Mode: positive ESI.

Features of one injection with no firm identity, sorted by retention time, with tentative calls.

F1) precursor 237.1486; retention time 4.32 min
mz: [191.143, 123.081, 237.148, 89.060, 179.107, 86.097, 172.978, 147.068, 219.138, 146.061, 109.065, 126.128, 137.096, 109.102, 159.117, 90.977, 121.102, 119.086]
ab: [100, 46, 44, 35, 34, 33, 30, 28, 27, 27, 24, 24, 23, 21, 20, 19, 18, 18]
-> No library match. No confident formula. Precursor loses H2O to 219.138, CH2O2 to 191.143. Fragments with one fitting formula: 159.117 C12H15+, 137.096 C9H13O+, 126.128 C8H16N+, 123.081 C8H11O+, 121.102 C9H13+, 119.086 C9H11+, 109.102 C8H13+, 109.065 C7H9O+, 89.060 C4H9O2+, 86.097 C5H12N+.

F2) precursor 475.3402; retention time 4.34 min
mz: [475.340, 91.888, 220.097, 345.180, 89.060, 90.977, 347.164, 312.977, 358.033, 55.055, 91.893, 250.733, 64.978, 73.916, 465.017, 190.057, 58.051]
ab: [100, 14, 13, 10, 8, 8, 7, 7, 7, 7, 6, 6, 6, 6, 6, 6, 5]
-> Best ion formula, uncertain: C27H48NaO5+. A better scan would help confirm this.

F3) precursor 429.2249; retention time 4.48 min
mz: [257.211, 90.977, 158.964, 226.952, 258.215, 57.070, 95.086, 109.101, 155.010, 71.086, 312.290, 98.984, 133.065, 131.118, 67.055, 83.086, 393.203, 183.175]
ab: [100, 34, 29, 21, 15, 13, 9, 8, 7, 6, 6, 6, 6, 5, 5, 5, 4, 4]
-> Tentatively the lipid LPG 12:0 (C18H37O9P, [M+H]+).
Annotated peaks: 393.203 C18H34O7P+ (2 H2O lost); 257.211 C15H29O3+; 183.175 C12H23O+; 155.010 C3H8O5P+; 133.065 C9H9O+; 109.101 C8H13+; 98.984 H4O4P+; 95.086 C7H11+; 83.086 C6H11+; 71.086 C5H11+; 67.055 C5H7+; 57.070 C4H9+

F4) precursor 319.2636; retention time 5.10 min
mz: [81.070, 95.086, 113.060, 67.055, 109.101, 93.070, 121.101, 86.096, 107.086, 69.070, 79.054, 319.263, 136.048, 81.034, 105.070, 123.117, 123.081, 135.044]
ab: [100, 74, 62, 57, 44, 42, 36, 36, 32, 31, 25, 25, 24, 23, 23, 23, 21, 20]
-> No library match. No confident formula. Fragments with one fitting formula: 123.117 C9H15+, 123.081 C8H11O+, 121.101 C9H13+, 113.060 C6H9O2+, 109.101 C8H13+, 107.086 C8H11+, 105.070 C8H9+, 95.086 C7H11+, 93.070 C7H9+, 86.096 C5H12N+, 81.070 C6H9+, 81.034 C5H5O+, 79.054 C6H7+, 69.070 C5H9+, 67.055 C5H7+.

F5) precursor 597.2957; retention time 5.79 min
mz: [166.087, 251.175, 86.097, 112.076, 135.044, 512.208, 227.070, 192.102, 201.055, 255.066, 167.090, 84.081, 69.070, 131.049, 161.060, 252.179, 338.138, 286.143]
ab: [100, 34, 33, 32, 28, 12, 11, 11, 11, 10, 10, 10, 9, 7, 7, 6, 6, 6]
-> [M+H]+ of C36H40N2O6; a weak lead is O=C(C1C(C=CC=Cc2ccc3c(c2)OCO3)C(C=Cc2ccc3c(c2)OCO3)C1C(=O)N1CCCCC1)N1CCCCC1 or something close to it. Class: Benzodioxoles.
Annotated peaks: 512.208 C31H30NO6+ (C5H11N lost); 338.138 C20H20NO4+; 255.066 C15H11O4+; 251.175 C14H23N2O2+; 227.070 C14H11O3+; 201.055 C12H9O3+; 192.102 C11H14NO2+; 166.087 C9H12NO2+; 161.060 C10H9O2+; 135.044 C8H7O2+; 131.049 C9H7O+; 112.076 C6H10NO+; 86.097 C5H12N+; 84.081 C5H10N+; 69.070 C5H9+
Chance of each structure for C36H40N2O6 [M+H]+: 0.35 O=C(C1C(C=CC=Cc2ccc3c(c2)OCO3)C(C=Cc2ccc3c(c2)OCO3)C1C(=O)N1CCCCC1)N1CCCCC1; 0.03 O=C(C=CC1C(C=Cc2ccc3c(c2)OCO3)C(C=Cc2ccc3c(c2)OCO3)C1C(=O)N1CCCCC1)N1CCCCC1; 0.62 none of these

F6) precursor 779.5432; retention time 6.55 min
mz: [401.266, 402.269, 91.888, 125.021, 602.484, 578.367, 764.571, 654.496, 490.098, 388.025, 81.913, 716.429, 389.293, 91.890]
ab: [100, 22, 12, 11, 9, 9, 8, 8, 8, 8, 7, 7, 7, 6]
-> Best ion formula, uncertain: C46H76NaO8+. This ion alone may not settle the call.
Annotated peaks: 401.266 C23H38NaO4+; 125.021 C4H6NaO3+

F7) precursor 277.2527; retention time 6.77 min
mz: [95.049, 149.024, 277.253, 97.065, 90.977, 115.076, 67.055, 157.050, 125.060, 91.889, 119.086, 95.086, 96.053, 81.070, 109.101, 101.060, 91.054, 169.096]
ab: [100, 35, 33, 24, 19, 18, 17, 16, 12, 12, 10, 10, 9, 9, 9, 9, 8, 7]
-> Best ion formula, uncertain: C19H33O+. A better scan would help confirm this.
Annotated peaks: 277.253 C19H33O+ (precursor); 119.086 C9H11+; 109.101 C8H13+; 97.065 C6H9O+; 95.086 C7H11+; 95.049 C6H7O+; 91.054 C7H7+; 81.070 C6H9+; 67.055 C5H7+

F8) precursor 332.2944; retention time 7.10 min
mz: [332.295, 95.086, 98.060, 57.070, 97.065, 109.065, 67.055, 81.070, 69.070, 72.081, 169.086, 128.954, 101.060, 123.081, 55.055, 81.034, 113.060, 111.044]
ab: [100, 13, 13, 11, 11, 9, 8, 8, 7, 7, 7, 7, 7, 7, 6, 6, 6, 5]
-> Tentatively the lipid FA 18:3 amide of pyrrolidine (C22H37NO, [M+H]+). A better scan would help confirm this.
Annotated peaks: 332.295 C22H38NO+ (precursor); 123.081 C8H11O+; 109.065 C7H9O+; 98.060 C5H8NO+; 97.065 C6H9O+; 95.086 C7H11+; 81.070 C6H9+; 81.034 C5H5O+; 72.081 C4H10N+; 69.070 C5H9+; 67.055 C5H7+; 57.070 C4H9+; 55.055 C4H7+

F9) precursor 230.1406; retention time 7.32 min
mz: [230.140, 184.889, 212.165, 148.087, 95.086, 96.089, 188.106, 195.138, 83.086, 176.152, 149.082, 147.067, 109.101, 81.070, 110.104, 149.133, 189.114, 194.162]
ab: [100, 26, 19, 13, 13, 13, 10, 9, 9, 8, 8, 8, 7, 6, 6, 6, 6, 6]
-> Best ion formula, uncertain: C12H16N5+. The call may need more than this one scan.

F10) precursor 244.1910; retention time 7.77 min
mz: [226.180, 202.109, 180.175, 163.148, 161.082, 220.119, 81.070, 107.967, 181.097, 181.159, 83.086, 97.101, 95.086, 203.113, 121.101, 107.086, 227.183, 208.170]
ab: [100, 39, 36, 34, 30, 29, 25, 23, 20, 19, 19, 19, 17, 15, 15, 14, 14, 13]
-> Ion C13H26NO3+, likely [M+H]+ of C13H25NO3; structure open.
Annotated peaks: 226.180 C13H24NO2+ (H2O lost); 208.170 C13H22NO+ (2 H2O lost); 181.159 C12H21O+ (CH5NO2 lost); 180.175 C12H22N+ (CH2O2 + H2O lost); 163.148 C12H19+ (CH7NO3 lost); 121.101 C9H13+; 107.086 C8H11+; 97.101 C7H13+; 95.086 C7H11+; 83.086 C6H11+; 81.070 C6H9+
Chance of each structure for C13H25NO3 [M+H]+: 0.13 13-amino-13-oxotridecanoic acid, NC(=O)CCCCCCCCCCCC(=O)O (in silico); 0.03 12-formamidododecanoic acid, O=CNCCCCCCCCCCCC(=O)O; 0.84 none of these

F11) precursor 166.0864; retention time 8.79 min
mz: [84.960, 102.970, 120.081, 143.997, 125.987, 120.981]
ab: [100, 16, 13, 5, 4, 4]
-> Composition C9H12NO2+; not identified further. Some main peaks are unassigned, so the spectrum may be mixed.

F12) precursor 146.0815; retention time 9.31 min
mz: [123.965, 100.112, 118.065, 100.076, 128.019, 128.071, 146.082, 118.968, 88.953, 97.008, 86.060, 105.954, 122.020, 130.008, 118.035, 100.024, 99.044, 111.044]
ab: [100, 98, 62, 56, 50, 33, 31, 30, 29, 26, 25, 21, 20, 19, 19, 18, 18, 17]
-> Ion C6H12NO3+, likely [M+H]+ of C6H11NO3; structure open. Some main peaks are unassigned, so the spectrum may be mixed.
